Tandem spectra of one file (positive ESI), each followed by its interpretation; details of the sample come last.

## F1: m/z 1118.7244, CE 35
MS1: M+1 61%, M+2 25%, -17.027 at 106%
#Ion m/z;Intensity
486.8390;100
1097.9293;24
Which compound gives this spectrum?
Ion formula probably C60H96N9O11+. Another ion of the same compound would help confirm this. Much of the strong signal is not assigned to this ion. tR 645 s.

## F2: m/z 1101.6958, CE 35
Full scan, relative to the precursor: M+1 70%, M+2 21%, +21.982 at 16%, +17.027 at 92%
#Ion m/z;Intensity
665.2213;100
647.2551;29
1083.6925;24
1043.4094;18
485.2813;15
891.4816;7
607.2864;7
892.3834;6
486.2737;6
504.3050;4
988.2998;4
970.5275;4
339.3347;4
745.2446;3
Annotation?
Tentatively Aureobasidin A, CCC(C)C1NC(=O)C2CCCN2C(=O)C(Cc2ccccc2)N(C)C(=O)C(Cc2ccccc2)NC(=O)C(C(C)C)N(C)C(=O)C(C(C)CC)OC(=O)C(C(C)(C)O)N(C)C(=O)C(CC(C)C)NC(=O)C(C(C)C)N(C)C1=O or a related isomer (C60H92N8O11, [M+H]+). A better scan would help confirm this. (p = 0.52). tR 649 s.
Ranked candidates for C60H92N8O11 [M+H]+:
  52% Aureobasidin A, CCC(C)C1NC(=O)C2CCCN2C(=O)C(Cc2ccccc2)N(C)C(=O)C(Cc2ccccc2)NC(=O)C(C(C)C)N(C)C(=O)C(C(C)CC)OC(=O)C(C(C)(C)O)N(C)C(=O)C(CC(C)C)NC(=O)C(C(C)C)N(C)C1=O
  7% CCC(C)C1OC(=O)C(C(C)(C)O)N(C)C(=O)C(CC(C)C)NC(=O)C(C(C)C)N(C)C(=O)C(CC(C)C)NC(=O)C2CCCN2C(=O)C(Cc2ccccc2)N(C)C(=O)C(Cc2ccccc2)NC(=O)C(C(C)C)N(C)C1=O
  4% CCC(C)C1NC(=O)C2CCCN2C(=O)C(Cc2ccccc2)N(C)C(=O)C(Cc2ccccc2)NC(=O)C(C(C)C)N(C)C(=O)C(C(C)CC)OC(=O)C(C(O)CC)N(C)C(=O)C(CC(C)C)NC(=O)C(C(C)C)N(C)C1=O
  3% CCC(C)C1NC(=O)C2CCCN2C(=O)C(Cc2ccccc2)N(C)C(=O)C(Cc2ccccc2)NC(=O)C(C(C)C)N(C)C(=O)C(C(C)CC)OC(=O)C(C(C)CO)N(C)C(=O)C(CC(C)C)NC(=O)C(C(C)C)N(C)C1=O
  34% other
Peak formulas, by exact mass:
  665.2213 C31H33N6O11+
  891.4816 C47H67N6O11+
  1083.6925 C60H91N8O10+ loss of H2O

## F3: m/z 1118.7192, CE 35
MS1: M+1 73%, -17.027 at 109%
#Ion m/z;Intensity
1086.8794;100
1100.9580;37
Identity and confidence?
Ion formula probably C60H96N9O11+. Another ion of the same compound would help confirm this. Much of the strong signal is not assigned to this ion. tR 650 s.

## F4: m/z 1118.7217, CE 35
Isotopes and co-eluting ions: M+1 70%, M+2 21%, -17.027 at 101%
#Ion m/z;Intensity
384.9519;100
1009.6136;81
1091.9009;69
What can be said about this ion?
Ion formula probably C60H96N9O11+. Another ion of the same compound would help confirm this. Much of the strong signal is not assigned to this ion. tR 654 s.

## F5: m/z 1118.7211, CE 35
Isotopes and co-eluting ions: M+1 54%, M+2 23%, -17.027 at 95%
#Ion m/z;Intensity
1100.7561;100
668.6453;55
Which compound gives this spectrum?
Ion formula probably C60H96N9O11+. Another ion of the same compound would help confirm this. Much of the strong signal is not assigned to this ion. tR 656 s.

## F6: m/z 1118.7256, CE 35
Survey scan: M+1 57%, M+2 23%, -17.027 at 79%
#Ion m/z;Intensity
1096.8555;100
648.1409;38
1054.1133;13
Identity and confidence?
Ion formula probably C60H96N9O11+. Another ion of the same compound would help confirm this. Much of the strong signal is not assigned to this ion. tR 659 s.

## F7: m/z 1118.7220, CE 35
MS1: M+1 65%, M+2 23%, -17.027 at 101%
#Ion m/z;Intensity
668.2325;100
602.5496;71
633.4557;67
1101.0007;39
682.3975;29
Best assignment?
Ion formula probably C60H96N9O11+. Another ion of the same compound would help confirm this. (p = 0.80). tR 660 s.
Peak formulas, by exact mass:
  668.2325 C30H34N7O11+

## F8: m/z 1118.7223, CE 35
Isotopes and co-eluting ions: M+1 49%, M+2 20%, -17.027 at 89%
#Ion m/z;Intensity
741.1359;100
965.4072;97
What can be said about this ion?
Ion formula probably C60H96N9O11+. Another ion of the same compound would help confirm this. Much of the strong signal is not assigned to this ion. tR 674 s.

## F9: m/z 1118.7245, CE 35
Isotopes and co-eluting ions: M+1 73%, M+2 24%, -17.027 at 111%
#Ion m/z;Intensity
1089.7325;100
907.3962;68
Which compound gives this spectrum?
Ion formula probably C60H96N9O11+. Another ion of the same compound would help confirm this. Much of the strong signal is not assigned to this ion. tR 679 s.

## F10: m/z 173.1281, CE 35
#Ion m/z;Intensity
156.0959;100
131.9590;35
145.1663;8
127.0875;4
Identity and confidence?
The ion is C8H17N2O2+. A better scan would help confirm this. Much of the strong signal is not assigned to this ion. tR 696 s.

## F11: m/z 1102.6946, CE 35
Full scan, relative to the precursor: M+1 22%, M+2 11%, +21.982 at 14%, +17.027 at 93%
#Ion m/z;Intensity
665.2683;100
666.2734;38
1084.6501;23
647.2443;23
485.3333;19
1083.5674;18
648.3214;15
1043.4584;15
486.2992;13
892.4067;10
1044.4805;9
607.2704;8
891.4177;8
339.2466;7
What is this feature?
Tentatively Aureobasidin A, CCC(C)C1NC(=O)C2CCCN2C(=O)C(Cc2ccccc2)N(C)C(=O)C(Cc2ccccc2)NC(=O)C(C(C)C)N(C)C(=O)C(C(C)CC)OC(=O)C(C(C)(C)O)N(C)C(=O)C(CC(C)C)NC(=O)C(C(C)C)N(C)C1=O or a related isomer (C60H92N8O11, [M+H]+). What was isolated is the M+1 isotope of that ion. (p = 0.52). tR 698 s.

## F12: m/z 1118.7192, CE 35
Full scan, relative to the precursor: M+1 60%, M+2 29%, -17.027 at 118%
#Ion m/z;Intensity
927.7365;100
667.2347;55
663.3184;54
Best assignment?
Ion formula probably C60H96N9O11+. Another ion of the same compound would help confirm this. (p = 0.74). tR 700 s.
Peak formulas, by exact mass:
  667.2347 C31H35N6O11+

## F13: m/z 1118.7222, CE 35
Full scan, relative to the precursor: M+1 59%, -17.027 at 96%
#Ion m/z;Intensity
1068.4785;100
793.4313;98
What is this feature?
Ion formula probably C60H96N9O11+. Another ion of the same compound would help confirm this. Much of the strong signal is not assigned to this ion. tR 702 s.

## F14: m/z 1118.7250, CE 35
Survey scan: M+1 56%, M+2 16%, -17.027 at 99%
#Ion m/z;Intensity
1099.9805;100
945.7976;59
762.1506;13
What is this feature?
Ion formula probably C60H96N9O11+. Another ion of the same compound would help confirm this. Much of the strong signal is not assigned to this ion. tR 704 s.

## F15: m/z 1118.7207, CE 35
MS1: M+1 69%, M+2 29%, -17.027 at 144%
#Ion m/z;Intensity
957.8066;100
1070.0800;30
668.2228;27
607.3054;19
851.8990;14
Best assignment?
Ion formula probably C60H96N9O11+. Another ion of the same compound would help confirm this. Much of the strong signal is not assigned to this ion. tR 714 s.

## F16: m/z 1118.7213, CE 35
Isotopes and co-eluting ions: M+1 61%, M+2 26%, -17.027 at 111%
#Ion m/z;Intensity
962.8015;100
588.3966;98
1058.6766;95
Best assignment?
Ion formula probably C60H96N9O11+. Another ion of the same compound would help confirm this. Much of the strong signal is not assigned to this ion. tR 718 s.

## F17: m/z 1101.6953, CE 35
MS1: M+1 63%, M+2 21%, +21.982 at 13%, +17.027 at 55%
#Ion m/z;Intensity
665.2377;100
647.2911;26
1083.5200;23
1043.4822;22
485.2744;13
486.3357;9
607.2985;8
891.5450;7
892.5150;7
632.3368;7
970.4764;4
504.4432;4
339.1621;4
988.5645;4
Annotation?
Tentatively Aureobasidin A, CCC(C)C1NC(=O)C2CCCN2C(=O)C(Cc2ccccc2)N(C)C(=O)C(Cc2ccccc2)NC(=O)C(C(C)C)N(C)C(=O)C(C(C)CC)OC(=O)C(C(C)(C)O)N(C)C(=O)C(CC(C)C)NC(=O)C(C(C)C)N(C)C1=O or a related isomer (C60H92N8O11, [M+H]+). A better scan would help confirm this. (p = 0.52). tR 721 s.
Ranked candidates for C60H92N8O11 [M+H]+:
  52% Aureobasidin A, CCC(C)C1NC(=O)C2CCCN2C(=O)C(Cc2ccccc2)N(C)C(=O)C(Cc2ccccc2)NC(=O)C(C(C)C)N(C)C(=O)C(C(C)CC)OC(=O)C(C(C)(C)O)N(C)C(=O)C(CC(C)C)NC(=O)C(C(C)C)N(C)C1=O
  10% CCC(C)C1OC(=O)C(C(C)(C)O)N(C)C(=O)C(CC(C)C)NC(=O)C(C(C)C)N(C)C(=O)C(CC(C)C)NC(=O)C2CCCN2C(=O)C(Cc2ccccc2)N(C)C(=O)C(Cc2ccccc2)NC(=O)C(C(C)C)N(C)C1=O
  4% CCC(C)C1N=C(O)C2CCCN2C(=O)C(C(O)c2ccccc2)N(C)C(=O)C(Cc2ccccc2)N=C(O)C(C(C)C)N(C)C(=O)C(C(C)CC)OC(=O)C(C(C)C)N(C)C(=O)C(CC(C)C)N=C(O)C(C(C)C)N(C)C1=O
  4% CCC(C)C1NC(=O)C2CCCN2C(=O)C(Cc2ccccc2)N(C)C(=O)C(Cc2ccccc2)NC(=O)C(C(C)C)N(C)C(=O)C(C(C)CC)OC(=O)C(C(O)CC)N(C)C(=O)C(CC(C)C)NC(=O)C(C(C)C)N(C)C1=O
  3% CCC(C)C1NC(=O)C2CCCN2C(=O)C(Cc2ccccc2)N(C)C(=O)C(Cc2ccccc2)NC(=O)C(C(C)C)N(C)C(=O)C(C(C)CC)OC(=O)C(C(C)CO)N(C)C(=O)C(CC(C)C)NC(=O)C(C(C)C)N(C)C1=O
  27% other
Peak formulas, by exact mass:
  665.2377 C30H33N8O10+

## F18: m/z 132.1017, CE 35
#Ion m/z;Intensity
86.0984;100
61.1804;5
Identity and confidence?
Ion formula probably C6H14NO2+. A better scan would help confirm this. The spectrum may be mixed. tR 723 s.

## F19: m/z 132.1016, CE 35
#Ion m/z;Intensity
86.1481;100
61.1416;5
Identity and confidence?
Ion formula probably C6H14NO2+. A better scan would help confirm this. Much of the strong signal is not assigned to this ion. tR 724 s.

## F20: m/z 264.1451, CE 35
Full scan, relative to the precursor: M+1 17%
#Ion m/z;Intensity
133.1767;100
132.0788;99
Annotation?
Ion formula probably C11H22NO6+. A better scan would help confirm this. Much of the strong signal is not assigned to this ion. tR 724 s.

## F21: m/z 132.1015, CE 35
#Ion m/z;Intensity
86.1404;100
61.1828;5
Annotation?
Ion formula probably C6H14NO2+. A better scan would help confirm this. Much of the strong signal is not assigned to this ion. tR 726 s.

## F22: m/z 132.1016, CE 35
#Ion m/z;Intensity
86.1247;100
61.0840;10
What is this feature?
Ion formula probably C6H14NO2+. A better scan would help confirm this. Much of the strong signal is not assigned to this ion. tR 728 s.

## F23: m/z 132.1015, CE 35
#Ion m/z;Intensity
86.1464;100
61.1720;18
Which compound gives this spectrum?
Ion formula probably C6H14NO2+. A better scan would help confirm this. Much of the strong signal is not assigned to this ion. tR 729 s.

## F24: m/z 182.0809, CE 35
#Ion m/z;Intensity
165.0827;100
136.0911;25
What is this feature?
Ion formula probably C9H12NO3+. A better scan would help confirm this. Much of the strong signal is not assigned to this ion. tR 735 s.

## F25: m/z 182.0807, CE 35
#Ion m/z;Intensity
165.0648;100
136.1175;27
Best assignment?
The ion is C9H12NO3+. A better scan would help confirm this. Much of the strong signal is not assigned to this ion. tR 736 s.

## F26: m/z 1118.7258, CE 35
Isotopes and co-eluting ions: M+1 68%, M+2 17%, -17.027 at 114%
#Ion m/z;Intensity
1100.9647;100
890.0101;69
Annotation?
Ion formula probably C60H96N9O11+. Another ion of the same compound would help confirm this. Much of the strong signal is not assigned to this ion. tR 748 s.

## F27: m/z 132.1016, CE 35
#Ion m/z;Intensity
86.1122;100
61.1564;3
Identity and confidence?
Ion formula probably C6H14NO2+. A better scan would help confirm this. Much of the strong signal is not assigned to this ion. The spectrum may be mixed. tR 750 s.

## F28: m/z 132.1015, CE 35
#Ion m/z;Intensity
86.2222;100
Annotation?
Ion formula probably C6H14NO2+. A better scan would help confirm this. Much of the strong signal is not assigned to this ion. tR 752 s.

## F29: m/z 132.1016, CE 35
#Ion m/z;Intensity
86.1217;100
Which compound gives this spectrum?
Ion formula probably C6H14NO2+. A better scan would help confirm this. Much of the strong signal is not assigned to this ion. The spectrum may be mixed. tR 753 s.

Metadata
Study organism: Brassica oleracea var. capitata
Mass spectrometer: LTQ-FT (Thermo Fisher Scientific)
Sample metadata: tissue: leaf; organism: Brassica oleracea var. capitata; cultivar: Kanpachi
Project: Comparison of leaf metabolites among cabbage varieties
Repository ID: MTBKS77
